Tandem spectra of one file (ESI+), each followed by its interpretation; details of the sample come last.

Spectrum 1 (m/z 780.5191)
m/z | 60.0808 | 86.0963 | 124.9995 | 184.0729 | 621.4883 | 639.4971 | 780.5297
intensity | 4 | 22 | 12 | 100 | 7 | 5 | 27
assignment | C3H10N+ | C5H12N+ | C2H6O4P+ | C5H15NO4P+ | - | C41H67O5+ | -
-> Ion formula C43H75NO9P+; adduct and structure open. This scan alone may not settle the call. Confidence 0.93. It comes off at 456 s. CE 32.

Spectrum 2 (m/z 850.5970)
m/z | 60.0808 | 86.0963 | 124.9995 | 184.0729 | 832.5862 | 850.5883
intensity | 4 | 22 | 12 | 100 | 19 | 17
assignment | C3H10N+ | C5H12N+ | C2H6O4P+ | C5H15NO4P+ | C48H83NO8P+ (loss of H2O) | C48H85NO9P+ (precursor)
-> A weak lead: PC 40:6;O, C48H84NO9P, [M+H]+. Confidence 0.67. It comes off at 468 s. CE 32.

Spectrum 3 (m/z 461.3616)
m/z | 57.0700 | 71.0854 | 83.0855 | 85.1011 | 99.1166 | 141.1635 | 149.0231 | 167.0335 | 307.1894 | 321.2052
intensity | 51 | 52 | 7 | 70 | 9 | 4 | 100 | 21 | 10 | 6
assignment | C4H9+ | C5H11+ | C6H11+ | C6H13+ | C7H15+ | C10H21+ | C8H5O3+ | C8H7O4+ | C18H27O4+ | C19H29O4+
-> [M+H]+ of C29H48O4; a weak lead is CC(C)CCCCCCCCOC(=O)c1ccccc1C(=O)OCCCCCCCC(C)C or something close to it. Confidence 0.51. It comes off at 475 s. CE 32.
Candidates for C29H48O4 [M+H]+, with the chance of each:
  CC(C)CCCCCCCCOC(=O)c1ccccc1C(=O)OCCCCCCCC(C)C, p=8%
  1-O-decyl 2-O-undecyl benzene-1,2-dicarboxylate, CCCCCCCCCCCOC(=O)c1ccccc1C(=O)OCCCCCCCCCC, p=8%
  CC(C)CCCCCCCCCCOC(=O)c1ccccc1C(=O)OCCCCCC(C)C, p=5%
  1-O-decyl 2-O-(9-methyldecyl) benzene-1,2-dicarboxylate, CCCCCCCCCCOC(=O)c1ccccc1C(=O)OCCCCCCCCC(C)C, p=4%
  2-O-(8-methylnonyl) 1-O-undecyl benzene-1,2-dicarboxylate, CCCCCCCCCCCOC(=O)c1ccccc1C(=O)OCCCCCCCC(C)C, p=3%
  not listed, p=72%

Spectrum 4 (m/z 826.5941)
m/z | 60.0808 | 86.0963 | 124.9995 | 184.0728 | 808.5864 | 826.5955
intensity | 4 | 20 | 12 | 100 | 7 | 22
assignment | C3H10N+ | C5H12N+ | C2H6O4P+ | C5H15NO4P+ | C46H83NO8P+ (loss of H2O) | C46H85NO9P+ (precursor)
-> Likely formula C46H84NO9P ([M+H]+, ion C46H85NO9P+). Confidence 0.87. It comes off at 493 s. CE 32.

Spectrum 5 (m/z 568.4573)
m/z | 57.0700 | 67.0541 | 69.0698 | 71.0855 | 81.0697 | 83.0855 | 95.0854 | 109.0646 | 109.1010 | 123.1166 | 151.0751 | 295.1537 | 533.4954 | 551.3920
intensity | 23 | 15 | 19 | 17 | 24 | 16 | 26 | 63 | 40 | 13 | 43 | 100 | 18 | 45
assignment | C4H9+ | C5H7+ | C5H9+ | C5H11+ | C6H9+ | C6H11+ | C7H11+ | C7H9O+ | C8H13+ | - | C9H11O2+ | C16H23O5+ | - | -
-> Ion formula probably C33H62NO6+. It comes off at 456 s. CE 32.

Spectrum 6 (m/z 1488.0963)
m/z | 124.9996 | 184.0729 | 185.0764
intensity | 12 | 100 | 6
assignment | C2H6O4P+ | C5H15NO4P+ | -
-> Ion formula probably C82H157N2O16P2+. It comes off at 506 s. CE 32.

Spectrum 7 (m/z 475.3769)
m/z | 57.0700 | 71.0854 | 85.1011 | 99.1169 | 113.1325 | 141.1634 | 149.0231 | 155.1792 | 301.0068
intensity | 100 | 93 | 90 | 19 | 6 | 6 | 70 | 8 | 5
assignment | C4H9+ | C5H11+ | C6H13+ | C7H15+ | C8H17+ | C10H21+ | C8H5O3+ | C11H23+ | -
-> Likely formula C30H50O4 ([M+H]+, ion C30H51O4+). Confidence 0.87. It comes off at 496 s. CE 32.
Candidates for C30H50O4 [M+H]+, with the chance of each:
  bis(9-methyldecyl) benzene-1,2-dicarboxylate, CC(C)CCCCCCCCOC(=O)c1ccccc1C(=O)OCCCCCCCCC(C)C, p=15%
  Diundecyl phthalate, CCCCCCCCCCCOC(=O)c1ccccc1C(=O)OCCCCCCCCCCC, p=7%
  bis(3,7,7-trimethyloctyl) benzene-1,2-dicarboxylate, CC(CCCC(C)(C)C)CCOC(=O)c1ccccc1C(=O)OCCC(C)CCCC(C)(C)C, p=5%
  not listed, p=73%

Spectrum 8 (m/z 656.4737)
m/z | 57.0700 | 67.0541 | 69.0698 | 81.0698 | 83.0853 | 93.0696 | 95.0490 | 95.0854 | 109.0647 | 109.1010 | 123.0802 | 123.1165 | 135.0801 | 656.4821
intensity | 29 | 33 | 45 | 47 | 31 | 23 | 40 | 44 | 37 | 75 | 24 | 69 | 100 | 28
assignment | C4H9+ | C5H7+ | C5H9+ | C6H9+ | C6H11+ | C7H9+ | C6H7O+ | C7H11+ | C7H9O+ | C8H13+ | - | - | C9H11O+ | -
-> Ion formula probably C36H66NO9+. Confidence 0.71. It comes off at 464 s. CE 32.

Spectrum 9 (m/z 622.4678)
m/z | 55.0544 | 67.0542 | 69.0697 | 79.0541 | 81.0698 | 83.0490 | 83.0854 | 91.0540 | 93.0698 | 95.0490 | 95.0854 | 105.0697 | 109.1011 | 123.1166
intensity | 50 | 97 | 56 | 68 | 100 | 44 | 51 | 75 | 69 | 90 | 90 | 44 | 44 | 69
assignment | C4H7+ | C5H7+ | C5H9+ | C6H7+ | C6H9+ | C5H7O+ | C6H11+ | C7H7+ | C7H9+ | C6H7O+ | C7H11+ | C8H9+ | C8H13+ | -
-> Ion formula probably C36H64NO7+. Confidence 0.74. It comes off at 487 s. CE 32.

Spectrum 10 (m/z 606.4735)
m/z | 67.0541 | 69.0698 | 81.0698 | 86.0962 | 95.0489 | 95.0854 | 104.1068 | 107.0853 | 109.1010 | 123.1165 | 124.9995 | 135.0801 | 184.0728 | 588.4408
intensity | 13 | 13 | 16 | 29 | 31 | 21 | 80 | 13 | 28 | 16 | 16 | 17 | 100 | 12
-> Low-mass fragments fit 109.1010 C8H13+, 107.0853 C8H11+, 104.1068 C5H14NO+, 95.0854 C7H11+, 86.0962 C5H12N+, 81.0698 C6H9+, 69.0698 C5H9+, 67.0541 C5H7+. Often a marker: 104.1068 (choline); isomers are possible. Formula: undetermined. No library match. It comes off at 459 s. CE 32.

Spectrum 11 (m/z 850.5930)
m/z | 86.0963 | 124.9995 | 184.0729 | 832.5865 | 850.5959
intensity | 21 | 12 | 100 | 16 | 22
assignment | C5H12N+ | C2H6O4P+ | C5H15NO4P+ | C48H83NO8P+ (loss of H2O) | C48H85NO9P+ (precursor)
-> Likely formula C48H84NO9P ([M+H]+, ion C48H85NO9P+). Likely class: Glycerophospholipids. This scan alone may not settle the call. Confidence 0.83. It comes off at 484 s. CE 32.

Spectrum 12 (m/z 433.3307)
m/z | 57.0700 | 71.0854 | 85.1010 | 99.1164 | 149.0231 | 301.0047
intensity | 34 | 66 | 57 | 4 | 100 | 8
assignment | C4H9+ | C5H11+ | C6H13+ | C7H15+ | C8H5O3+ | -
-> Likely formula C27H44O4 ([M+H]+, ion C27H45O4+). Confidence 0.90. It comes off at 479 s. CE 32.
Candidates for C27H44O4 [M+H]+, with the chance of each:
  CC(C)CCCCCCCOC(=O)c1ccccc1C(=O)OCCCCCCC(C)C, p=14%
  2-O-decyl 1-O-nonyl benzene-1,2-dicarboxylate, CCCCCCCCCCOC(=O)c1ccccc1C(=O)OCCCCCCCCC, p=9%
  not listed, p=77%

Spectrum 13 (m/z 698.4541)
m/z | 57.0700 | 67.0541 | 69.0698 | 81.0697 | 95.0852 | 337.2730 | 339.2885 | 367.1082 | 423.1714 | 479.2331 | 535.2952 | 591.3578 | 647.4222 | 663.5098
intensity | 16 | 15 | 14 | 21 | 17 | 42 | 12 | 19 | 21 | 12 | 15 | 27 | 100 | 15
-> Low-mass fragments fit 95.0852 C7H11+, 81.0697 C6H9+, 69.0698 C5H9+, 67.0541 C5H7+, 57.0700 C4H9+. Formula: undetermined. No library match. It comes off at 479 s. CE 32.

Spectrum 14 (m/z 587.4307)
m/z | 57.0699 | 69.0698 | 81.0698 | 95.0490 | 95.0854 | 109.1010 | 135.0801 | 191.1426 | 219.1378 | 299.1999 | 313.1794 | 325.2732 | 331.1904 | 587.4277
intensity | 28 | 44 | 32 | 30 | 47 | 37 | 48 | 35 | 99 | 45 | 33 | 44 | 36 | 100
assignment | C4H9+ | C5H9+ | C6H9+ | C6H7O+ | C7H11+ | C8H13+ | C9H11O+ | C13H19O+ | C14H19O2+ | C20H27O2+ | C20H25O3+ | C20H37O3+ | C20H27O4+ | C36H59O6+ (precursor)
-> Ion formula probably C36H59O6+. Confidence 0.87. It comes off at 466 s. CE 32.

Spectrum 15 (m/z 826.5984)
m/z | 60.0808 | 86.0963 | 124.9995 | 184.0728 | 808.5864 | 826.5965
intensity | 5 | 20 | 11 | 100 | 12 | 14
assignment | C3H10N+ | C5H12N+ | C2H6O4P+ | C5H15NO4P+ | C46H83NO8P+ (loss of H2O) | C46H85NO9P+ (precursor)
-> Likely formula C46H84NO9P ([M+H]+, ion C46H85NO9P+). Likely class: Glycerophospholipids. Confidence 0.86. It comes off at 485 s. CE 32.

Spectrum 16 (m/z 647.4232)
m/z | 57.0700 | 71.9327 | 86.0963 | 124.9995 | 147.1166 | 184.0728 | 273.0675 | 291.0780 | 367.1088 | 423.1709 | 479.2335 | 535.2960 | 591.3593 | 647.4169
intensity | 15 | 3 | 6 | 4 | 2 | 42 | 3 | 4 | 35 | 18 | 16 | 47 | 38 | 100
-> Losses from the precursor: C4H8 to 591.3593. Low-mass fragments fit 147.1166 C11H15+, 86.0963 C5H12N+, 57.0700 C4H9+. Formula: undetermined. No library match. It comes off at 463 s. CE 32.

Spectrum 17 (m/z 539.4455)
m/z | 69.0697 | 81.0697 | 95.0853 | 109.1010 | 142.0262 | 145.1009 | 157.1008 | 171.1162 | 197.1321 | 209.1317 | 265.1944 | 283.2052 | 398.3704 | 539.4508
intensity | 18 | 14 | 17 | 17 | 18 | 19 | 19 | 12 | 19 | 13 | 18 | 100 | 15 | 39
assignment | C5H9+ | C6H9+ | C7H11+ | C8H13+ | - | C11H13+ | C12H13+ | C13H15+ | C15H17+ | C16H17+ | C20H25+ | C20H27O+ | - | C36H59O3+ (precursor)
-> Ion formula probably C36H59O3+. Confidence 0.59. It comes off at 463 s. CE 32.

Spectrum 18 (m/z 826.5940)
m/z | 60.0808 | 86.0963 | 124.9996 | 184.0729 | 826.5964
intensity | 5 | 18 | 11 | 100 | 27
assignment | C3H10N+ | C5H12N+ | C2H6O4P+ | C5H15NO4P+ | C46H85NO9P+ (precursor)
-> Likely formula C46H84NO9P ([M+H]+, ion C46H85NO9P+). Likely class: Glycerophospholipids. Confidence 0.87. It comes off at 503 s. CE 32.

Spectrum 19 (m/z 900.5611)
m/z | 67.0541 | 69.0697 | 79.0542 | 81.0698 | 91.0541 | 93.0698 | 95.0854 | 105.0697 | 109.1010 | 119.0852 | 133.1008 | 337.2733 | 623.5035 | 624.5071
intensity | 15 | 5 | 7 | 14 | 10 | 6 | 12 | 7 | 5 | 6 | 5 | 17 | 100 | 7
assignment | C5H7+ | C5H9+ | C6H7+ | C6H9+ | C7H7+ | C7H9+ | C7H11+ | C8H9+ | C8H13+ | C9H11+ | C10H13+ | C21H37O3+ | - | -
-> A weak lead: PI 38:6, C47H79O13P, [M+NH4]+. Confidence 0.54. It comes off at 474 s. CE 32.

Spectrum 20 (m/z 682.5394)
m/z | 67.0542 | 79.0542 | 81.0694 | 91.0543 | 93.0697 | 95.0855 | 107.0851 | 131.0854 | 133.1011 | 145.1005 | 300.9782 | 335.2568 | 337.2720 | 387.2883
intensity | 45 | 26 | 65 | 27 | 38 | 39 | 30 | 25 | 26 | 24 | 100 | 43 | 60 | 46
assignment | C5H7+ | C6H7+ | C6H9+ | C7H7+ | C7H9+ | C7H11+ | C8H11+ | C10H11+ | C10H13+ | C11H13+ | - | C21H35O3+ | C21H37O3+ | C25H39O3+
-> Ion formula probably C43H72NO5+. Confidence 0.74. It comes off at 508 s. CE 32.

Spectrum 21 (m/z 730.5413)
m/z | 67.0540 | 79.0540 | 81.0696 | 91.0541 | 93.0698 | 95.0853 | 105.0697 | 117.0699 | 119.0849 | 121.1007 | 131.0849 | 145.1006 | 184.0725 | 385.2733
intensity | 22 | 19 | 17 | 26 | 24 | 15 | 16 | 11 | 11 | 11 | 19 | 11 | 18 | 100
assignment | C5H7+ | C6H7+ | C6H9+ | C7H7+ | C7H9+ | C7H11+ | C8H9+ | C9H9+ | C9H11+ | - | C10H11+ | C11H13+ | C9H12O4+• | C25H37O3+
-> Likely formula C47H68O5 ([M+NH4]+, ion C47H72NO5+). Confidence 0.90. It comes off at 504 s. CE 32.

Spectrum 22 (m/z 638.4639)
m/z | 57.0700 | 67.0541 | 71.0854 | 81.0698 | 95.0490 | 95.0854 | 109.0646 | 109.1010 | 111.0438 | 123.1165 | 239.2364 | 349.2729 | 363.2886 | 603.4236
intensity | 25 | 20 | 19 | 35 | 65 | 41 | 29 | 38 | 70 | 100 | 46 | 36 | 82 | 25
assignment | C4H9+ | C5H7+ | C5H11+ | C6H9+ | C6H7O+ | C7H11+ | C7H9O+ | C8H13+ | C6H7O2+ | - | C16H31O+ | C22H37O3+ | C23H39O3+ | C36H59O7+ (loss of H2O + NH3)
-> Likely formula C36H60O8 ([M+NH4]+, ion C36H64NO8+). Confidence 0.83. It comes off at 457 s. CE 32.

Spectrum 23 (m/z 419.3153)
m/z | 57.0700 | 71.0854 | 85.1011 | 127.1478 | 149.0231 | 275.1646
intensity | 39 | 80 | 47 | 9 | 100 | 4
assignment | C4H9+ | C5H11+ | C6H13+ | C9H19+ | C8H5O3+ | C17H23O3+
-> Likely formula C26H42O4 ([M+H]+, ion C26H43O4+). Likely class: Benzene and substituted derivatives. Confidence 0.98. It comes off at 459 s. CE 32.
Candidates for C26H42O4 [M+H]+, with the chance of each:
  Diisononyl phthalate, CC(C)CCCCCCOC(=O)c1ccccc1C(=O)OCCCCCCC(C)C, p=30%
  Bis(3,5,5-trimethylhexyl) phthalate, CC(CCOC(=O)c1ccccc1C(=O)OCCC(C)CC(C)(C)C)CC(C)(C)C, p=5%
  bis(2,4-dimethylheptyl) benzene-1,2-dicarboxylate, CCCC(C)CC(C)COC(=O)c1ccccc1C(=O)OCC(C)CC(C)CCC, p=3%
  not listed, p=62%

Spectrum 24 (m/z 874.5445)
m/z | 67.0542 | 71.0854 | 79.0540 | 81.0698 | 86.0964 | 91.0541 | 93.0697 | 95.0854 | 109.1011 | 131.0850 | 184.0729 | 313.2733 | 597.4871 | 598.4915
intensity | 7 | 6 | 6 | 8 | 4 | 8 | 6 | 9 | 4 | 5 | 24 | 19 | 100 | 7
assignment | C5H7+ | C5H11+ | C6H7+ | C6H9+ | - | C7H7+ | C7H9+ | C7H11+ | C8H13+ | C10H11+ | C5H15NO4P+ | C19H37O3+ | - | -
-> Ion formula probably C45H81NO13P+. Confidence 0.60. It comes off at 478 s. CE 32.

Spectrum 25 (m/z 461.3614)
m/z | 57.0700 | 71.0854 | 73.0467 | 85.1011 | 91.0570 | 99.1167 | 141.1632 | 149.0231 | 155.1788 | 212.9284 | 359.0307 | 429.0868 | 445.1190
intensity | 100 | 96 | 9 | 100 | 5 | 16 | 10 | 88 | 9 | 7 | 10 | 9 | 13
assignment | C4H9+ | C5H11+ | - | C6H13+ | - | C7H15+ | C10H21+ | C8H5O3+ | C11H23+ | - | - | - | -
-> [M+H]+ of C29H48O4; a weak lead is CC(C)CCCCCCCCOC(=O)c1ccccc1C(=O)OCCCCCCCC(C)C or something close to it. Confidence 0.51. It comes off at 492 s. CE 32.
Candidates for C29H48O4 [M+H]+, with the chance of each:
  CC(C)CCCCCCCCOC(=O)c1ccccc1C(=O)OCCCCCCCC(C)C, p=8%
  1-O-decyl 2-O-undecyl benzene-1,2-dicarboxylate, CCCCCCCCCCCOC(=O)c1ccccc1C(=O)OCCCCCCCCCC, p=8%
  CC(C)CCCCCCCCCCOC(=O)c1ccccc1C(=O)OCCCCCC(C)C, p=5%
  1-O-decyl 2-O-(9-methyldecyl) benzene-1,2-dicarboxylate, CCCCCCCCCCOC(=O)c1ccccc1C(=O)OCCCCCCCCC(C)C, p=4%
  2-O-(8-methylnonyl) 1-O-undecyl benzene-1,2-dicarboxylate, CCCCCCCCCCCOC(=O)c1ccccc1C(=O)OCCCCCCCC(C)C, p=3%
  not listed, p=72%

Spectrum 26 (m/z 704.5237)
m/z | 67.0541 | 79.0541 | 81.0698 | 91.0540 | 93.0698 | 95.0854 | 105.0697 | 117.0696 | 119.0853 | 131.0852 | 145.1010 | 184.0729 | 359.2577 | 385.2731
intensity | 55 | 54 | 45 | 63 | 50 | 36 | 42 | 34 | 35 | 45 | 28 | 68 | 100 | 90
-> Ranked ion formulas (unconfirmed): C38H75NO8P+ (100% of fragment height). The first would be C38H74NO8P as [M+H]+. If C38H75NO8P+: peaks explained: 359.2577 C23H35O3+, 184.0729 C5H15NO4P+, 145.1010 C11H13+, 131.0852 C10H11+, 119.0853 C9H11+, 117.0696 C9H9+, 105.0697 C8H9+, 95.0854 C7H11+, 93.0698 C7H9+, 91.0540 C7H7+, 81.0698 C6H9+, 79.0541 C6H7+, 67.0541 C5H7+. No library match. It comes off at 495 s. CE 32.

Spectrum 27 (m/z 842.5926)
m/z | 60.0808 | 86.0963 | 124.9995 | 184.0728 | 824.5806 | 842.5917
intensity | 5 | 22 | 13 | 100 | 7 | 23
assignment | C3H10N+ | C5H12N+ | C2H6O4P+ | C5H15NO4P+ | C46H83NO9P+ (loss of H2O) | C46H85NO10P+ (precursor)
-> A weak lead: PC 38:4;O2, C46H84NO10P, [M+H]+. Confidence 0.68. It comes off at 464 s. CE 32.

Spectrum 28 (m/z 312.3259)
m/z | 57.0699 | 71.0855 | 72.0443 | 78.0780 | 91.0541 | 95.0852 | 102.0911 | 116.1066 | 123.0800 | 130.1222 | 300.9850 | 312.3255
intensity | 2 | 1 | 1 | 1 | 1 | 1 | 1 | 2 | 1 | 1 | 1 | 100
assignment | C4H9+ | C5H11+ | C3H6NO+ | - | - | C7H11+ | C5H12NO+ | C6H14NO+ | - | C7H16NO+ | - | C20H42NO+ (precursor)
-> Likely formula C20H41NO ([M+H]+, ion C20H42NO+). Confidence 0.97. It comes off at 456 s. CE 32.
Candidates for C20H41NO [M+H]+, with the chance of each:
  N,N-dimethyloctadecanamide, CCCCCCCCCCCCCCCCCC(=O)N(C)C, p=30%
  not listed, p=70%

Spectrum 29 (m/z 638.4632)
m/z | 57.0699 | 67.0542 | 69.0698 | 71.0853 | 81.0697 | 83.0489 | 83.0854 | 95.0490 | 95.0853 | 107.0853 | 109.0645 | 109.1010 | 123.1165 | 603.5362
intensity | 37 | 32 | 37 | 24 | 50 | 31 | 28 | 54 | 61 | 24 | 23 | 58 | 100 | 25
assignment | C4H9+ | C5H7+ | C5H9+ | C5H11+ | C6H9+ | C5H7O+ | C6H11+ | C6H7O+ | C7H11+ | C8H11+ | C7H9O+ | C8H13+ | - | -
-> Likely formula C36H60O8 ([M+NH4]+, ion C36H64NO8+). Confidence 0.81. It comes off at 475 s. CE 32.

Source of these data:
Species: Mus musculus
Acquired on: Thermo Q Exactive HF hybrid Orbitrap
Medium: standard chow diet
Material: liver
Project: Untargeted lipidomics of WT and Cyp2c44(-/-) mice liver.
